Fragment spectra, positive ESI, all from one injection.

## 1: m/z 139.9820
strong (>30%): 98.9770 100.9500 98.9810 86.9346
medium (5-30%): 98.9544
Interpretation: Reads as inorganic or metal-containing ion. (p = 0.80). RT = 698 s Energy setting: 15.

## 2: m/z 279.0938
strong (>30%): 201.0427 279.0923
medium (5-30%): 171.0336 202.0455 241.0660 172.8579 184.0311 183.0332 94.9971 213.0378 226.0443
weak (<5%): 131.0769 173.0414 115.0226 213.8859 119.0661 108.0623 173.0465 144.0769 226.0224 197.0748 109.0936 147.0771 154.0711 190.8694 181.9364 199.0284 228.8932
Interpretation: Ion formula C18H16OP+; adduct and structure open. Some main peaks are unassigned, so the spectrum may be mixed. RT = 699 s Energy setting: 15.

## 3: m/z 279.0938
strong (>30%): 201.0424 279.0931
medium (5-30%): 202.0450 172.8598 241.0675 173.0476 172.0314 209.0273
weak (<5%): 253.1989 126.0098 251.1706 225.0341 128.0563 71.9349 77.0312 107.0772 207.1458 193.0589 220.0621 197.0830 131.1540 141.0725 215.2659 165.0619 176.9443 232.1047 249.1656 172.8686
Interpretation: Tentative composition C18H16OP+. Some main peaks are unassigned, so the spectrum may be mixed. RT = 700 s Energy setting: 15.

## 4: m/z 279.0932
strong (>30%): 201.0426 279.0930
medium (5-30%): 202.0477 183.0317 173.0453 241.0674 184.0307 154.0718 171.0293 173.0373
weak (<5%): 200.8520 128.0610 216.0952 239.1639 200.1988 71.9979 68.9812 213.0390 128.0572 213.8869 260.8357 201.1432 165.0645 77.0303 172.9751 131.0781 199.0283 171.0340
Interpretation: Ion formula C18H16OP+; adduct and structure open. This scan alone may not settle the call. Some main peaks are unassigned, so the spectrum may be mixed. RT = 701 s Energy setting: 15.

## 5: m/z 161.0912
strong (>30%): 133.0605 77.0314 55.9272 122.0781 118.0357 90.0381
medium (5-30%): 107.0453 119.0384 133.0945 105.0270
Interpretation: Tentative composition C6H13N2O3+. This scan alone may not settle the call. Some main peaks are unassigned, so the spectrum may be mixed. RT = 701 s Energy setting: 15.

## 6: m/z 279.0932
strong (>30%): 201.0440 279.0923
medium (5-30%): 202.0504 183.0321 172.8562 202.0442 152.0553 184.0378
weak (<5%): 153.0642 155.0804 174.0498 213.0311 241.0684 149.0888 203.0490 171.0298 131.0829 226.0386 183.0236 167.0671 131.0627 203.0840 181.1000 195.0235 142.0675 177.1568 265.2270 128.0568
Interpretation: [M+H]+ of C18H15OP; best candidate, uncertain: Triphenylphosphine oxide, O=P(c1ccccc1)(c1ccccc1)c1ccccc1. Class: Benzene and substituted derivatives. (p = 0.62). RT = 702 s Energy setting: 15.
Fragment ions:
  201.0440 C12H10OP+ (C6H6 lost)
  279.0923 C18H16OP+ (precursor)
Structure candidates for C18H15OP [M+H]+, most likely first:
  Triphenylphosphine oxide, O=P(c1ccccc1)(c1ccccc1)c1ccccc1 0.62
  something else 0.38

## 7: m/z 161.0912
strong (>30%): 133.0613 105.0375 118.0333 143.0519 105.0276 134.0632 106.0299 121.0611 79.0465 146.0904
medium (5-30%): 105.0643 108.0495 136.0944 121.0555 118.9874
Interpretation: Tentative composition C6H13N2O3+. This scan alone may not settle the call. Some main peaks are unassigned, so the spectrum may be mixed. RT = 702 s Energy setting: 15.

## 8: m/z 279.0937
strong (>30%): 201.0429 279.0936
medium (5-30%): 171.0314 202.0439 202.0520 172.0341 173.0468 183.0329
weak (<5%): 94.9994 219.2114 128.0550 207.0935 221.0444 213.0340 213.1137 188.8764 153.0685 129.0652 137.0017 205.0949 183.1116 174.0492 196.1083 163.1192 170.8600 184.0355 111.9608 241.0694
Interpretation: Likely Triphenylphosphine oxide, O=P(c1ccccc1)(c1ccccc1)c1ccccc1 (C18H15OP, [M+H]+). Some main peaks are unassigned, so the spectrum may be mixed. RT = 703 s Energy setting: 15.

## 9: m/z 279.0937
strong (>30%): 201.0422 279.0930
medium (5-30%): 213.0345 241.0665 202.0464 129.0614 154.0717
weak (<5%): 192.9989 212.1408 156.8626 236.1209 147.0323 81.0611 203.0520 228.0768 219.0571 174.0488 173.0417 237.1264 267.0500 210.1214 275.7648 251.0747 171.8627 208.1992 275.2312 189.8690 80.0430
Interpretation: Tentative composition C18H16OP+. Some main peaks are unassigned, so the spectrum may be mixed. RT = 704 s Energy setting: 15.

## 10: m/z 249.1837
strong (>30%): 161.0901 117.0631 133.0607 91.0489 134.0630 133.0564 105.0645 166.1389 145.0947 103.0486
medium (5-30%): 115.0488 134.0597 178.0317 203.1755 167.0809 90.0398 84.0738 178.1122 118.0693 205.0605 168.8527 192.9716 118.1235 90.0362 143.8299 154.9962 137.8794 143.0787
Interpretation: Tentative composition C16H25O2+. This spectrum alone may not be enough to confirm it. Some main peaks are unassigned, so the spectrum may be mixed. RT = 704 s Energy setting: 15.

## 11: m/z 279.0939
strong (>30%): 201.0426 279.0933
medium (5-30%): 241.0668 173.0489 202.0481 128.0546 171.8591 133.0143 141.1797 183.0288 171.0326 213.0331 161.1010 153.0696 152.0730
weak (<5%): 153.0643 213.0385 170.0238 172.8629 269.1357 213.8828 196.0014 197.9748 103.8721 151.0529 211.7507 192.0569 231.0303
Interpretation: Ion formula C18H16OP+; adduct and structure open. Some main peaks are unassigned, so the spectrum may be mixed. RT = 705 s Energy setting: 15.

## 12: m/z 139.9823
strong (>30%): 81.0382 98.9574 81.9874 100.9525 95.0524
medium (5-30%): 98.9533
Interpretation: Reads as inorganic or metal-containing ion. This scan alone may not settle the call. (p = 0.75). RT = 707 s Energy setting: 15.

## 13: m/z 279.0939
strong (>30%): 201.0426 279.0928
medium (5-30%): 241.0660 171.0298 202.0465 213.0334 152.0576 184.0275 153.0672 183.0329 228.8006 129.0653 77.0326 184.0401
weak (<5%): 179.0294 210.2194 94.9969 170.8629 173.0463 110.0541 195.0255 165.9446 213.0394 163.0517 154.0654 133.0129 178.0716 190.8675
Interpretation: Ion formula C18H16OP+; adduct and structure open. Some main peaks are unassigned, so the spectrum may be mixed. RT = 707 s Energy setting: 15.

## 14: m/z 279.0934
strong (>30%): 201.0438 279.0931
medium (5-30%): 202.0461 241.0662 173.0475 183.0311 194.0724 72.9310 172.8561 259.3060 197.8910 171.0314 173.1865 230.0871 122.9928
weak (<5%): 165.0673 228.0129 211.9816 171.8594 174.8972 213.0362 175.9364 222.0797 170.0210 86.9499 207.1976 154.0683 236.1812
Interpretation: [M+H]+ of C18H15OP; best candidate, uncertain: Triphenylphosphine oxide, O=P(c1ccccc1)(c1ccccc1)c1ccccc1. Class: Benzene and substituted derivatives. (p = 0.62). RT = 708 s Energy setting: 15.
Fragment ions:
  201.0438 C12H10OP+ (C6H6 lost)
  279.0931 C18H16OP+ (precursor)
Structure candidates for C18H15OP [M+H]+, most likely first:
  Triphenylphosphine oxide, O=P(c1ccccc1)(c1ccccc1)c1ccccc1 0.62
  something else 0.38

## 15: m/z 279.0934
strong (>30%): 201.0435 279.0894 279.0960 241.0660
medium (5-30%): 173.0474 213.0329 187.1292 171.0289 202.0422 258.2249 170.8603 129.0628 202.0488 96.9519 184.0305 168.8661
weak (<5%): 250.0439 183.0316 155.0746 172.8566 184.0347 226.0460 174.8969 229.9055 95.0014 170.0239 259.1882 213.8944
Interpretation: [M+H]+ of C18H15OP; best candidate, uncertain: Triphenylphosphine oxide, O=P(c1ccccc1)(c1ccccc1)c1ccccc1. (p = 0.62). RT = 709 s Energy setting: 15.
Fragment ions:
  201.0435 C12H10OP+ (C6H6 lost)
  279.0894 C18H16OP+ (precursor)
Structure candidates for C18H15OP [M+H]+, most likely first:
  Triphenylphosphine oxide, O=P(c1ccccc1)(c1ccccc1)c1ccccc1 0.62
  something else 0.38

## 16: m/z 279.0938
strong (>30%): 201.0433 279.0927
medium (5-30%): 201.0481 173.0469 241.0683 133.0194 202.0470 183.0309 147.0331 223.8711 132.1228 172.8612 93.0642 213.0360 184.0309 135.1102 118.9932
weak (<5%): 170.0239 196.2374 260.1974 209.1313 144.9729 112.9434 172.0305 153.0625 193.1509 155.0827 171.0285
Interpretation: [M+H]+ of C18H15OP; best candidate, uncertain: Triphenylphosphine oxide, O=P(c1ccccc1)(c1ccccc1)c1ccccc1. (p = 0.62). RT = 710 s Energy setting: 15.
Fragment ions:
  201.0433 C12H10OP+ (C6H6 lost)
  279.0927 C18H16OP+ (precursor)
Structure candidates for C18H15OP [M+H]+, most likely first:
  Triphenylphosphine oxide, O=P(c1ccccc1)(c1ccccc1)c1ccccc1 0.62
  something else 0.38

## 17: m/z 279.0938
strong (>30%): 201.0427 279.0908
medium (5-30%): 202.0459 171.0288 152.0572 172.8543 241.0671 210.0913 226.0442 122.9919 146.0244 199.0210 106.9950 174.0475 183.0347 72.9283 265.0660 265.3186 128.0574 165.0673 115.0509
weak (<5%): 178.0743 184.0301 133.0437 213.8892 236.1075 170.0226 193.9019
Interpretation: Tentative composition C18H16OP+. Some main peaks are unassigned, so the spectrum may be mixed. RT = 711 s Energy setting: 15.

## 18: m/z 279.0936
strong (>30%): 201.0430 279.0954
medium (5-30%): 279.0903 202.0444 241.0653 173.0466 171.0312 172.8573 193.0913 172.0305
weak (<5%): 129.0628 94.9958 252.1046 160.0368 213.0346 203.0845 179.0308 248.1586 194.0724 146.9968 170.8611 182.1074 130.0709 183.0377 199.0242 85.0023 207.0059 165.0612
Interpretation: Ion formula C18H16OP+; adduct and structure open. This scan alone may not settle the call. Some main peaks are unassigned, so the spectrum may be mixed. RT = 712 s Energy setting: 15.

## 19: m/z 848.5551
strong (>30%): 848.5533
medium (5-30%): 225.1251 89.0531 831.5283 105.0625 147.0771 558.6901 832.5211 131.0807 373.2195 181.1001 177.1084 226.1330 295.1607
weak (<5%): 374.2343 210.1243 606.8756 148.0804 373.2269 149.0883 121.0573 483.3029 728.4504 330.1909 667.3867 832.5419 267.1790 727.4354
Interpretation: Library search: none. No confident formula. Precursor loses NH3 to 831.5283. RT = 712 s Energy setting: 15.

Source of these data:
MS platform: Waters SYNAPT G2-S
